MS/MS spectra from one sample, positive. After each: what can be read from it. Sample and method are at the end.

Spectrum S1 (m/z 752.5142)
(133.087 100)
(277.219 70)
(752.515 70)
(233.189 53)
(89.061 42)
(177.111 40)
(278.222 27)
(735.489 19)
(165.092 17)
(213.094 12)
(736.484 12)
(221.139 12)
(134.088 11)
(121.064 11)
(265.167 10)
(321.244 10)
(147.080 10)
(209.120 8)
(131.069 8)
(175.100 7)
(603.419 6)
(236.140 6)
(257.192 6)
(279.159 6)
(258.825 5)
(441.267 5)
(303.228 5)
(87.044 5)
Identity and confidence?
Losses from the precursor: NH3 to 735.489. Fragments with one fitting formula: 89.061 C4H9O2+, 87.044 C4H7O2+. Often a marker: 89.061 (polyethylene glycol unit); isomers are possible. RT = 8.0 min

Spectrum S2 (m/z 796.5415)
(133.086 100)
(796.540 89) precursor
(277.216 63) C18H29O2+
(177.112 53)
(89.061 47) C4H9O2+
(233.189 47) C16H25O+
(131.070 27)
(165.090 25)
(779.520 22) C40H75O14+ (NH3 lost)
(147.081 17)
(121.067 16)
(398.271 14) C25H36NO3+
(278.218 14)
(87.045 14) C4H7O2+
(175.096 14)
(321.244 14) C20H33O3+
(134.090 11)
(155.099 11)
(259.204 9) C18H27O+
(309.153 9)
(216.923 9)
(206.894 8)
(305.244 8)
(191.105 8)
(780.516 8) C39H74NO14+ (CH4 lost)
(303.234 8) C20H31O2+
(239.112 8) C9H19O7+
(265.168 7)
What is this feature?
C40H78NO14+; most likely C40H74O14 as [M+NH4]+. No structure assigned. Estimated probability 0.85. RT = 8.1 min.
Candidates for C40H74O14 [M+NH4]+, with the chance of each: Triton X-100.13, CC(C)(C)CC(C)(C)c1ccc(OCCOCCOCCOCCOCCOCCOCCOCCOCCOCCOCCOCCOCCO)cc1, p=0.26; CCCCCCCCc1ccc(OCCOCCOCCOCCOCCOCCOCCOCCOCCOCCOCCOCCOCCO)cc1, p=0.13; other, p=0.61

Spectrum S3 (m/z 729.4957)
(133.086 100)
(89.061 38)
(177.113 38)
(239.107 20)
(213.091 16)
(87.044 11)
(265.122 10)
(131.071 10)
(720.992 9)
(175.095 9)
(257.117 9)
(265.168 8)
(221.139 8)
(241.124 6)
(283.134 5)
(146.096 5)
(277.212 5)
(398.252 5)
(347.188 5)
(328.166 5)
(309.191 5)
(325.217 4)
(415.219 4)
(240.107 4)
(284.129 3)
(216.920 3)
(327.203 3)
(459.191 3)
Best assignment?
Fragments with one fitting formula: 89.061 C4H9O2+, 87.044 C4H7O2+. Often a marker: 89.061 (polyethylene glycol unit); isomers are possible. RT = 8.1 min

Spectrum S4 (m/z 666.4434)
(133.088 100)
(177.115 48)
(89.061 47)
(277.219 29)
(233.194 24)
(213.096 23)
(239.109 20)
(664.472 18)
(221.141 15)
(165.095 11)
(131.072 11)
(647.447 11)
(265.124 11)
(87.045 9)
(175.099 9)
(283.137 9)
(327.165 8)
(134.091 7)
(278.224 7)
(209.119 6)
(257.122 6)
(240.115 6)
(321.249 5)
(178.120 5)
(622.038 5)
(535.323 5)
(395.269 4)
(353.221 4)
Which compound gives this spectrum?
Fragments with one fitting formula: 89.061 C4H9O2+, 87.045 C4H7O2+. Often a marker: 89.061 (polyethylene glycol unit); isomers are possible. RT = 8.2 min

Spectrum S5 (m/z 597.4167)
(133.086 100)
(213.092 55) C14H13O2+
(239.107 49) C16H15O2+
(177.112 46)
(89.060 45) C4H9O2+
(283.133 17) C18H19O3+
(265.116 15)
(327.160 14)
(241.121 11) C16H17O2+
(237.092 10) C16H13O2+
(257.116 10) C16H17O3+
(301.142 9) C18H21O4+
(131.070 8)
(221.137 8)
(267.129 7)
(211.073 7)
(395.247 7)
(206.894 6)
(309.145 6)
(266.124 6)
(195.124 6) C8H19O5+
(354.171 6)
(175.094 5)
(261.135 5) C12H21O6+
(240.107 5)
(315.176 5)
(214.093 5)
(265.164 5) C12H25O6+
Which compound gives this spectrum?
Best ion formula, uncertain: C30H61O11+. Estimated probability 0.58. RT = 8.2 min

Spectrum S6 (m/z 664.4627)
(277.216 100) C18H29O2+
(133.086 61)
(233.191 57) C16H25O+
(664.467 40) precursor
(647.440 33) C34H63O11+ (NH3 lost)
(177.113 30)
(165.091 25)
(89.059 22) C4H9O2+
(234.197 21)
(278.220 18)
(147.083 15)
(209.116 12) C12H17O3+
(87.044 12) C4H7O2+
(535.314 11) C26H47O11+
(321.242 10) C20H33O3+
(221.136 10)
(648.438 9) C33H62NO11+ (CH4 lost)
(255.160 8) C14H23O4+
(163.112 8) C11H15O+
(121.063 8)
(166.094 6)
(259.208 6) C18H27O+
(216.925 6)
(260.212 5)
(317.204 5)
(536.311 5) C25H46NO11+
(149.097 5) C10H13O+
(134.087 5)
What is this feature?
Tentatively Oxtoxynol-10, CC(C)(C)CC(C)(C)c1ccc(OCCOCCOCCOCCOCCOCCOCCOCCOCCOCCO)cc1 (C34H62O11, [M+NH4]+). Likely class: Benzene and substituted derivatives. Estimated probability 0.57. RT = 8.3 min.
Candidates for C34H62O11 [M+NH4]+, with the chance of each: Oxtoxynol-10, CC(C)(C)CC(C)(C)c1ccc(OCCOCCOCCOCCOCCOCCOCCOCCOCCOCCO)cc1, p=0.57; CCCCCCCCc1ccc(OCCOCCOCCOCCOCCOCCOCCOCCOCCOCCO)cc1, p=0.10; CCCCCC(C)(C)c1ccc(OCCOCCOCCOCCOCCOCCOCCOCCOCCOCCO)cc1, p=0.04; other, p=0.29

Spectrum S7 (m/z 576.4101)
(233.191 100) C16H25O+
(277.216 95) C18H29O2+
(133.086 94)
(89.060 39) C4H9O2+
(165.089 32)
(559.384 29) C30H55O9+ (NH3 lost)
(209.116 27) C12H17O3+
(121.066 26) C8H9O+
(177.111 22)
(234.194 21)
(447.262 21) C22H39O9+
(278.219 20)
(321.243 18)
(147.080 17)
(149.095 16) C10H13O+
(560.392 12)
(576.410 9) precursor
(134.089 9)
(135.081 8) C9H11O+
(211.133 8) C12H19O3+
(316.185 7)
(122.065 7)
(259.210 7)
(163.111 6) C11H15O+
(221.138 6)
(206.897 5)
(359.210 5) C18H31O7+
(279.219 5)
Annotation?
Tentatively Anapoe-X-114, CC(C)(C)CC(C)(C)c1ccc(OCCOCCOCCOCCOCCOCCOCCOCCO)cc1 (C30H54O9, [M+NH4]+). Estimated probability 0.58. RT = 8.3 min.
Candidates for C30H54O9 [M+NH4]+, with the chance of each: Anapoe-X-114, CC(C)(C)CC(C)(C)c1ccc(OCCOCCOCCOCCOCCOCCOCCOCCO)cc1, p=0.58; other, p=0.42

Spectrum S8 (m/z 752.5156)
(277.216 100) C18H29O2+
(133.086 85)
(752.514 65) precursor
(735.487 38) C38H71O13+ (NH3 lost)
(177.114 31)
(233.188 29)
(234.194 23)
(165.094 20)
(736.498 19)
(221.140 17)
(321.246 14)
(131.070 14)
(89.059 14) C4H9O2+
(278.221 12)
(279.160 11) C16H23O4+
(121.064 11) C8H9O+
(175.097 9)
(134.091 9)
(147.081 9)
(191.105 7)
(209.118 7) C12H17O3+
(737.486 7)
(254.826 7)
(90.065 7)
(80.948 7)
(211.130 7)
(265.165 6) C12H25O6+
(253.138 6)
Best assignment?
Tentatively CC(C)(C)CC(C)(C)c1ccc(OCCOCCOCCOCCOCCOCCOCCOCCOCCOCCOCCOCCO)cc1 or a related isomer (C38H70O13, [M+NH4]+). Estimated probability 0.52. RT = 8.4 min.
Candidates for C38H70O13 [M+NH4]+, with the chance of each: CC(C)(C)CC(C)(C)c1ccc(OCCOCCOCCOCCOCCOCCOCCOCCOCCOCCOCCOCCO)cc1, p=0.29; CCCCCCCCc1ccc(OCCOCCOCCOCCOCCOCCOCCOCCOCCOCCOCCOCCO)cc1, p=0.12; other, p=0.59

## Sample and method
Acquired on: maXis
Sample metadata: method: C18 RP-UHPLC, Bruker maXis Impact; run type: blank
Title: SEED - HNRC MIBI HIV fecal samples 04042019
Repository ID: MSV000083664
